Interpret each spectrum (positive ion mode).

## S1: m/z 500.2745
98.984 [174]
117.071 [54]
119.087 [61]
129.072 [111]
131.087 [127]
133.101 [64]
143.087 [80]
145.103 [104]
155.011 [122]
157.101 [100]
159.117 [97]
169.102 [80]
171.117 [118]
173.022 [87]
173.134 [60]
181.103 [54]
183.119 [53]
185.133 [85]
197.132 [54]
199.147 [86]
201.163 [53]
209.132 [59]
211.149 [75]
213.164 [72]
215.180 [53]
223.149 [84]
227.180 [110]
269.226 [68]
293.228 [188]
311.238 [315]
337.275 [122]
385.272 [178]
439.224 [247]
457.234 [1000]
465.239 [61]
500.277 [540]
Probably LPE 18:2, C23H44NO7P, as [M+Na]+. This scan alone may not settle the call. Confidence 0.71. Retention 7.9 min.

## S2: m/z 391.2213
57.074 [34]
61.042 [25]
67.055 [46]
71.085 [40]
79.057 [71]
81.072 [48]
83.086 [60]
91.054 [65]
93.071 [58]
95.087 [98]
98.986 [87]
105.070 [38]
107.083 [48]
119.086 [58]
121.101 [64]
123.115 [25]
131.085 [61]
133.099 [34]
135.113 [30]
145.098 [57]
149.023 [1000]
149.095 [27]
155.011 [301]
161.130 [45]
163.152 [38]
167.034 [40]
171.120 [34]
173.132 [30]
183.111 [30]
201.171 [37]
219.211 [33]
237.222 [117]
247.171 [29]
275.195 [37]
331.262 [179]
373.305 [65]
By mass alone: 119.086 C9H11+, 95.087 C7H11+, 93.071 C7H9+, 83.086 C6H11+. Candidate ion formulas, none certain: C21H31N2O5+ 0.17. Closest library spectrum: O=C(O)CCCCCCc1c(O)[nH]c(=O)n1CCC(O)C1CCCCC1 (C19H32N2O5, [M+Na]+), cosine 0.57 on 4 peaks; too weak to name it. Retention 7.9 min.

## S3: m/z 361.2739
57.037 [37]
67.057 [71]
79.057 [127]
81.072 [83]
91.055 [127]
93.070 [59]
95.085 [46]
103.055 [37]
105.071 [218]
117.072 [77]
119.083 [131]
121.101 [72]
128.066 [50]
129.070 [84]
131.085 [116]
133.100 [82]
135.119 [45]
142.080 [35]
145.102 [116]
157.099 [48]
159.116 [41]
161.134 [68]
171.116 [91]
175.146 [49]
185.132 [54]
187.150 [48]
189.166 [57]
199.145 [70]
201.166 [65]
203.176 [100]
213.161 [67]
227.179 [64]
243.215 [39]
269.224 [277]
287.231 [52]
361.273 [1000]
Fragment formulas: 105.071 C8H9+, 91.055 C7H7+. Composition C23H37O3+; not identified further. Retention 7.9 min.

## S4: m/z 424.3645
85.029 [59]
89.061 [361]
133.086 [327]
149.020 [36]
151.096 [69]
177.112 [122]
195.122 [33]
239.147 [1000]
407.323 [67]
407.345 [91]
Composition C22H50NO6+; not identified further. Retention 8.0 min.

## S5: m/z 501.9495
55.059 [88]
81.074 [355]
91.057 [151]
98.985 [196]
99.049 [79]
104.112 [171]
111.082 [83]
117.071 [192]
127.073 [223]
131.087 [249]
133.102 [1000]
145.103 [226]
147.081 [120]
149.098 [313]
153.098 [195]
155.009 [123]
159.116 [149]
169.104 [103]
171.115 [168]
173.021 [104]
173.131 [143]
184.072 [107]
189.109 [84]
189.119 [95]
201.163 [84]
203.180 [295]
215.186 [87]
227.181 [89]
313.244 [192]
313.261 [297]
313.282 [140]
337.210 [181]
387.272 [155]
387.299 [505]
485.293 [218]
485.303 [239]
By mass alone: 145.103 C11H13+, 133.102 C10H13+, 131.087 C10H11+, 117.071 C9H9+, 111.082 C7H11O+. Formula: undetermined. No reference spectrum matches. Retention 8.1 min.

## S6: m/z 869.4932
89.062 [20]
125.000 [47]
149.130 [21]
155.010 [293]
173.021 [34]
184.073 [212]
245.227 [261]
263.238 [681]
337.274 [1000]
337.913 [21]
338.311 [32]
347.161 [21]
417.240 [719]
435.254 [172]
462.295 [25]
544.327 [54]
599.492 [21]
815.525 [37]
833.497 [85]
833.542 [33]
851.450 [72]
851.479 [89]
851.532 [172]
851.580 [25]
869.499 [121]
Ion formula probably C42H79O14P2+. This ion alone may not settle the call. Confidence 0.80. Retention 8.1 min.

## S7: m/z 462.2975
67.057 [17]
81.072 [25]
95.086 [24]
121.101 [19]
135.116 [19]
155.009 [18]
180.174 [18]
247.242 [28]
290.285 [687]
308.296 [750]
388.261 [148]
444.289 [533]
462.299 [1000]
Mass differences fit H2O to 444.289. Probably LPE O-18:3, C23H44NO6P, as [M+H]+. Confidence 0.82. Retention 8.1 min.

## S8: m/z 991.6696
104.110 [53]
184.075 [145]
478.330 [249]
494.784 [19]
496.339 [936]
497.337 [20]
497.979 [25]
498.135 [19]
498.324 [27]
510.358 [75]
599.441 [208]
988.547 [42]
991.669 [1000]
Ion formula probably C48H101N2O14P2+. Likely class: Glycerophospholipids. Confidence 0.82. Retention 8.2 min.

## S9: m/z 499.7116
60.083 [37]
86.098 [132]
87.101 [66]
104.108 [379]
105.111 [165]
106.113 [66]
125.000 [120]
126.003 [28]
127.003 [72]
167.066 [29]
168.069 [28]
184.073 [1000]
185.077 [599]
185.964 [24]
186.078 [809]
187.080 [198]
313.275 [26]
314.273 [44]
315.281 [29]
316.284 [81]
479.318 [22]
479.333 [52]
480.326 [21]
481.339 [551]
By mass alone: 127.003 C5H3O4+, 104.108 C5H14NO+. Formula: undetermined. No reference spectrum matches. Retention 8.2 min.

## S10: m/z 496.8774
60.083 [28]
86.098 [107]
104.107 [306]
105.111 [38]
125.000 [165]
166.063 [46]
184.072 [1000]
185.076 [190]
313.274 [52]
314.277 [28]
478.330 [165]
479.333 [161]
By mass alone: 104.107 C5H14NO+, 86.098 C5H12N+. Formula: undetermined. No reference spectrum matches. Retention 8.2 min.

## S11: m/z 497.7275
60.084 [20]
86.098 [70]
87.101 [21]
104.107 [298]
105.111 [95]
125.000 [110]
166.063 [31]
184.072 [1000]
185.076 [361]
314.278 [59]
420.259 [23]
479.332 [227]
By mass alone: 104.107 C5H14NO+, 86.098 C5H12N+. Formula: undetermined. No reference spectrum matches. Retention 8.2 min.

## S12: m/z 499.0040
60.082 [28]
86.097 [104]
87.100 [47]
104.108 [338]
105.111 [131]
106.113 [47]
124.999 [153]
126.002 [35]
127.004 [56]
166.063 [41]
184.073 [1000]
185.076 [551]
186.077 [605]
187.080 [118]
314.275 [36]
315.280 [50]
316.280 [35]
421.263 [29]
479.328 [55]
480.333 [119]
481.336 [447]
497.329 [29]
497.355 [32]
By mass alone: 127.004 C5H3O4+, 104.108 C5H14NO+, 86.097 C5H12N+. Formula: undetermined. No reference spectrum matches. Retention 8.2 min.

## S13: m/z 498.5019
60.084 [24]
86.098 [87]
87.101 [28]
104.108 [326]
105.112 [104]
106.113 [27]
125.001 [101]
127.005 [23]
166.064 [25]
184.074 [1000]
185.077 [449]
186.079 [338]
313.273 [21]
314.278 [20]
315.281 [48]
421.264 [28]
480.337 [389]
By mass alone: 104.108 C5H14NO+, 86.098 C5H12N+. Formula: undetermined. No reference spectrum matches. Retention 8.2 min.

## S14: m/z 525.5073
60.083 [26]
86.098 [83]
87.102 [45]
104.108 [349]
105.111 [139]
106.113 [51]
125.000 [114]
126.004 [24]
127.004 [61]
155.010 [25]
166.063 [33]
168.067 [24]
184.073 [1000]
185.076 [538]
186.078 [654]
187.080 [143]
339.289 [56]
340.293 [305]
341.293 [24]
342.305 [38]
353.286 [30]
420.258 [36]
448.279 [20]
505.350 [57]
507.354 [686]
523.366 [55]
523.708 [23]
By mass alone: 127.004 C5H3O4+, 104.108 C5H14NO+, 86.098 C5H12N+. Formula: undetermined. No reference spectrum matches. Retention 8.3 min.

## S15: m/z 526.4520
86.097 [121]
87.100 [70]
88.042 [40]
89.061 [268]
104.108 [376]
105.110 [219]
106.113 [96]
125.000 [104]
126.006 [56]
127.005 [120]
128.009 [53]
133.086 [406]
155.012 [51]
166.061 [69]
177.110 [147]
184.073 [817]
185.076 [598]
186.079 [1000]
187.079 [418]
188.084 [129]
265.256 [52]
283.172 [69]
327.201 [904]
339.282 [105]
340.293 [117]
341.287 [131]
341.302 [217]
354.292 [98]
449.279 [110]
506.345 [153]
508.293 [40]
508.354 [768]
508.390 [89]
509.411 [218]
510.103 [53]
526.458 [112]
By mass alone: 104.108 C5H14NO+, 89.061 C4H9O2+, 86.097 C5H12N+. Formula: undetermined. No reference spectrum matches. Retention 8.3 min.

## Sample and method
Species: Homo sapiens
Instrument: Q-Tof Premier
Study design: Serum metabolomics of human samples analysed by LC-MS on a Q-Tof Premier.
This injection: material: serum; method: Q-Tof Premier
Dataset: serum metabolomics
